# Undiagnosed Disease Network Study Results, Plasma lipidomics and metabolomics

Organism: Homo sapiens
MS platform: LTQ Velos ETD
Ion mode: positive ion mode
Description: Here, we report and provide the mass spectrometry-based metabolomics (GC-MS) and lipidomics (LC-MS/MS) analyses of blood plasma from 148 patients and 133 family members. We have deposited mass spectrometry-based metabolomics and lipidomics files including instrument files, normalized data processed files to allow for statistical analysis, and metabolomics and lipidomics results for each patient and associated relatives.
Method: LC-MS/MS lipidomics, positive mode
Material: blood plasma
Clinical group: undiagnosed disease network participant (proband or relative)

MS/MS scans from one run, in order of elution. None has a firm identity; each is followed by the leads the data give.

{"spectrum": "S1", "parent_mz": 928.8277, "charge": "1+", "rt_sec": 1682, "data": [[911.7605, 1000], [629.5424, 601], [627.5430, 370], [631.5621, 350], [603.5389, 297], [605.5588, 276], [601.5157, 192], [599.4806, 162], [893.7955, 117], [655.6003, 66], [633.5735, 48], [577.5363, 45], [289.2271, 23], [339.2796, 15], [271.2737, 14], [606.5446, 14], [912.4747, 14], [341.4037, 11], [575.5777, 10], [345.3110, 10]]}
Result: The ion is C59H110NO6+.

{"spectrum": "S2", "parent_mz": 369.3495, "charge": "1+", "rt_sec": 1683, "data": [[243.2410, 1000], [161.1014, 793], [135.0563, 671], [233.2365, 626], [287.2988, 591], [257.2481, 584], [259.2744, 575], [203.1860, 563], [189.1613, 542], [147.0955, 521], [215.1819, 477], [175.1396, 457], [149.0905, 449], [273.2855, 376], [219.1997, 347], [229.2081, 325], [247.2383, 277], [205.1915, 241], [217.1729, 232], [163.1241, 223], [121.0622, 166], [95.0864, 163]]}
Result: Ion formula probably C27H45+. A better scan would help confirm this. Some main peaks are unassigned, so the spectrum may be mixed.

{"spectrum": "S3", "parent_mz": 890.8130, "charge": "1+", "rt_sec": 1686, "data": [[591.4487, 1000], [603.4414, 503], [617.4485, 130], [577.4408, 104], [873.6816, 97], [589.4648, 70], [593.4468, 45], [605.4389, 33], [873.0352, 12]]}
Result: The ion is C56H108NO6+. A better scan would help confirm this. Some main peaks are unassigned, so the spectrum may be mixed.

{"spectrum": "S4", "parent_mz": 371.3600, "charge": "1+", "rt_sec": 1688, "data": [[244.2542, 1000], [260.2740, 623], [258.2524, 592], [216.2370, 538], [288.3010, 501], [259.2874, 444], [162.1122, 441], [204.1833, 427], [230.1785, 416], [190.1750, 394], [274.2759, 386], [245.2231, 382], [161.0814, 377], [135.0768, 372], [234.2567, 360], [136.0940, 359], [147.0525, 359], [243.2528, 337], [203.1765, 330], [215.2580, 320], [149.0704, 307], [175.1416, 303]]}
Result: By mass alone: 162.1122 C7H16NO3+.

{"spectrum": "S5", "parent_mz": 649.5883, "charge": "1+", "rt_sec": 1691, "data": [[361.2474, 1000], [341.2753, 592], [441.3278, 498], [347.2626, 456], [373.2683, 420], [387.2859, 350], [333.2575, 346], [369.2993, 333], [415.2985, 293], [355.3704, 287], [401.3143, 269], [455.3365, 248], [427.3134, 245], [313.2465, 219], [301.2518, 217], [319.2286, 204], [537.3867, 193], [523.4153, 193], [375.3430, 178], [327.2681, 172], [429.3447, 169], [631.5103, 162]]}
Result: Ion formula probably C45H77O2+. A better scan would help confirm this. Some main peaks are unassigned, so the spectrum may be mixed.

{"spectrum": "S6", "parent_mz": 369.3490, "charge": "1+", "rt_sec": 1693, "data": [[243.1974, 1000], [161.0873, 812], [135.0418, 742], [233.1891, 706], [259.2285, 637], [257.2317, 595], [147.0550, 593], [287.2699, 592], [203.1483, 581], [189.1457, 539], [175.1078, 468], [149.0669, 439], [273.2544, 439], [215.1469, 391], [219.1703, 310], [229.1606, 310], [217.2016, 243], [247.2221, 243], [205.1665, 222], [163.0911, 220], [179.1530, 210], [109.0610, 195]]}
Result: The ion is C27H45+. A better scan would help confirm this. Some main peaks are unassigned, so the spectrum may be mixed.

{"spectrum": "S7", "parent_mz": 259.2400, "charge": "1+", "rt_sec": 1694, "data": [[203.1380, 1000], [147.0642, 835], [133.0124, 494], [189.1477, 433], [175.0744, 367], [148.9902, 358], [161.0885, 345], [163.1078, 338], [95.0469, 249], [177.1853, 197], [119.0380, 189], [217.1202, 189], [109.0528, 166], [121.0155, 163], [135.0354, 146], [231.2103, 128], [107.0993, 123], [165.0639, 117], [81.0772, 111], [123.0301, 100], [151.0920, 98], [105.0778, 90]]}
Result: The ion is C19H31+. A better scan would help confirm this. Some main peaks are unassigned, so the spectrum may be mixed.

{"spectrum": "S8", "parent_mz": 671.5699, "charge": "1+", "rt_sec": 1696, "data": [[671.5720, 1000, "C45H76NaO2+ precursor"], [303.2287, 935, "C18H32NaO2+"], [369.3506, 159, "C27H45+"], [161.1320, 44, "C12H17+"], [147.1164, 41, "C11H15+"], [135.1166, 32], [149.1321, 27], [175.1478, 26], [95.0851, 20], [109.1009, 18], [215.1791, 17], [243.2098, 17], [257.2261, 13], [123.1164, 12], [121.1008, 11], [247.2409, 11], [273.2566, 10]]}
Result: Tentatively the lipid CE 18:2 (C45H76O2, [M+Na]+).

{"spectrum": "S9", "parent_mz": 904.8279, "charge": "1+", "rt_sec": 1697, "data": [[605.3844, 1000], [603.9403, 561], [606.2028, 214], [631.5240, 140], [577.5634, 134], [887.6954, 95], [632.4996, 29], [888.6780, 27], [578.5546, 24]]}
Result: Ion formula probably C57H110NO6+. Some main peaks are unassigned, so the spectrum may be mixed.

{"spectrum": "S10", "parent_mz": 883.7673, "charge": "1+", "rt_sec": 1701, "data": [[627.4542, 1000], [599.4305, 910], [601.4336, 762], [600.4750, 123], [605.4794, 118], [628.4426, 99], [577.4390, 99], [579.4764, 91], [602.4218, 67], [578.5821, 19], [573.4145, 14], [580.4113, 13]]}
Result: The ion is C55H104NaO6+. A better scan would help confirm this. Some main peaks are unassigned, so the spectrum may be mixed.

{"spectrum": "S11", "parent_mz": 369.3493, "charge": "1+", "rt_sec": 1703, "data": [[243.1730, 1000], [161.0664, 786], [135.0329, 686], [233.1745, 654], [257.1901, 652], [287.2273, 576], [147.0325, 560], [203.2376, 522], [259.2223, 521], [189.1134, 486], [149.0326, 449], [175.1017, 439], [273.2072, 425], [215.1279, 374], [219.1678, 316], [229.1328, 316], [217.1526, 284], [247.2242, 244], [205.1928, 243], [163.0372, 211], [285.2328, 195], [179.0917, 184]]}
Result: The ion is C27H45+. A better scan would help confirm this. Some main peaks are unassigned, so the spectrum may be mixed.

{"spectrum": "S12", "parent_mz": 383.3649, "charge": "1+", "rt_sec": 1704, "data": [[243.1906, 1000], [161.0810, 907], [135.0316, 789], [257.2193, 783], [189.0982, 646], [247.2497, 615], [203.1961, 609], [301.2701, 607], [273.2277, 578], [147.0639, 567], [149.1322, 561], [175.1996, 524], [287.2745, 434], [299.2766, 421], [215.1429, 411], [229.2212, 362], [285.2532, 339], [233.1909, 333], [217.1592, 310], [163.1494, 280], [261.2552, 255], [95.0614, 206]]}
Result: The ion is C28H47+. A better scan would help confirm this. Some main peaks are unassigned, so the spectrum may be mixed.

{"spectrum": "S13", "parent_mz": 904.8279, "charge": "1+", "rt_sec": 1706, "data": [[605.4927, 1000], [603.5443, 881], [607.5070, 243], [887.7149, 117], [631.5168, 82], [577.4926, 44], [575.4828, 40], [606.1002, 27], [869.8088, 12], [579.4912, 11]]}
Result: The ion is C57H110NO6+. A better scan would help confirm this. Some main peaks are unassigned, so the spectrum may be mixed.

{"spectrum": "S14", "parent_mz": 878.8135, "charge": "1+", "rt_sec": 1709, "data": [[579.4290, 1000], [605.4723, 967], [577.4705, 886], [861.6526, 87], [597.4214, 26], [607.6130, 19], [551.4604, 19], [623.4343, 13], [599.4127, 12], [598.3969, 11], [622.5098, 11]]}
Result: Ion formula probably C55H108NO6+. Some main peaks are unassigned, so the spectrum may be mixed.

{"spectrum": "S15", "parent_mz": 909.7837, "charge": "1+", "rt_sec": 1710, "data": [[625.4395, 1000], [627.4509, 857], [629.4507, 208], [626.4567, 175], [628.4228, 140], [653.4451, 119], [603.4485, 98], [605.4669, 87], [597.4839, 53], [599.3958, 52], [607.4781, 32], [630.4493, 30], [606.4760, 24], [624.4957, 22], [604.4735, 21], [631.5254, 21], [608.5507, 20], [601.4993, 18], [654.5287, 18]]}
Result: The ion is C57H106NaO6+. A better scan would help confirm this.

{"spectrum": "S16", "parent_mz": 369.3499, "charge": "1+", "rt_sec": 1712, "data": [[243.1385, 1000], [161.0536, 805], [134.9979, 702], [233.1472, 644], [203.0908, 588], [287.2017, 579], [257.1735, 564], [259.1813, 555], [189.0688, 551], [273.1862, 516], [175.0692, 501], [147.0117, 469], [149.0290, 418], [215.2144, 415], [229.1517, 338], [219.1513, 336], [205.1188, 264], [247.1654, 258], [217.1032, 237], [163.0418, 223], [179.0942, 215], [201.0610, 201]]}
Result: The ion is C27H45+. A better scan would help confirm this. Some main peaks are unassigned, so the spectrum may be mixed.

{"spectrum": "S17", "parent_mz": 671.5703, "charge": "1+", "rt_sec": 1717, "data": [[671.5723, 1000, "C45H76NaO2+ precursor"], [303.2289, 990, "C18H32NaO2+"], [369.3508, 149, "C27H45+"], [161.1322, 50, "C12H17+"], [147.1170, 39], [135.1166, 27], [149.1320, 26], [175.1481, 26], [95.0852, 21], [243.2105, 20], [203.1795, 15], [109.1003, 14], [189.1621, 12], [215.1786, 12], [123.1170, 11], [259.2423, 11], [137.1321, 10]]}
Result: Tentatively the lipid CE 18:2 (C45H76O2, [M+Na]+).

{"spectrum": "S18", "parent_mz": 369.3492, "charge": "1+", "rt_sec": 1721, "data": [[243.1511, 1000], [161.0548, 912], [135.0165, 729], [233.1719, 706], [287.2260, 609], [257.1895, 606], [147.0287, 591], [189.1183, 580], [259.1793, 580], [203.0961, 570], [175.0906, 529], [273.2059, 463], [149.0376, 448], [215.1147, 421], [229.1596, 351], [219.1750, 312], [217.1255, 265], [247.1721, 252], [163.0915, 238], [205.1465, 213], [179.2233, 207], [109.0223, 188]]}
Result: The ion is C27H45+. A better scan would help confirm this. Some main peaks are unassigned, so the spectrum may be mixed.

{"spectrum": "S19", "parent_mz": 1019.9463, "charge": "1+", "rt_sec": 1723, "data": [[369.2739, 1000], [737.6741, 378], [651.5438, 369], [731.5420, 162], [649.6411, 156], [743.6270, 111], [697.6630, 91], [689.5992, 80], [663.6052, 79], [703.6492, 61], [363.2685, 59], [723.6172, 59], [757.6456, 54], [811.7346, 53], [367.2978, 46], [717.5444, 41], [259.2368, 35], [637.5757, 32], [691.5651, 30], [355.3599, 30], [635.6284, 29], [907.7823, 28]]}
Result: Ion formula probably C72H123O2+. A better scan would help confirm this. Some main peaks are unassigned, so the spectrum may be mixed.

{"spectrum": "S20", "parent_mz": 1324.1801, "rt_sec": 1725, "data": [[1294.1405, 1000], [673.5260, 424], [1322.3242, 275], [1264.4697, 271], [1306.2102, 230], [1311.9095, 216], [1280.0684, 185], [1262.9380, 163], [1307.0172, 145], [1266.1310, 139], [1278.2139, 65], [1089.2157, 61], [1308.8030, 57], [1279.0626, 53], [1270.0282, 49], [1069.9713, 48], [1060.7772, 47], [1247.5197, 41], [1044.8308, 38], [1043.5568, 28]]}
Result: Ion formula probably C90H156NaO4+. This ion alone may not settle the call.

{"spectrum": "S21", "parent_mz": 906.8434, "charge": "1+", "rt_sec": 1726, "data": [[605.5475, 1000, "C39H73O4+"], [607.4824, 561], [633.5263, 160], [577.4823, 136], [889.7697, 51], [579.5083, 37], [549.4638, 13]]}
Result: Likely formula C57H108O6 ([M+NH4]+, ion C57H112NO6+). Likely class: Glycerolipids. A better scan would help confirm this.

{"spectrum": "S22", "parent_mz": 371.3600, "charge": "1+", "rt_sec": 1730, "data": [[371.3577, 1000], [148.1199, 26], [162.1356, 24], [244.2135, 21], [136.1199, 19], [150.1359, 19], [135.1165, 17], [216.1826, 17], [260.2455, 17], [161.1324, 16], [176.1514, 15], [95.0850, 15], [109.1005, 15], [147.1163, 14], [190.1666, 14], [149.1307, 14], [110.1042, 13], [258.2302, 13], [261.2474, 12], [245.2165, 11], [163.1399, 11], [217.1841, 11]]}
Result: By mass alone: 161.1324 C12H17+, 147.1163 C11H15+, 135.1165 C10H15+, 109.1005 C8H13+, 95.0850 C7H11+. Formula candidates: C22H47N2O2+ 0.09.
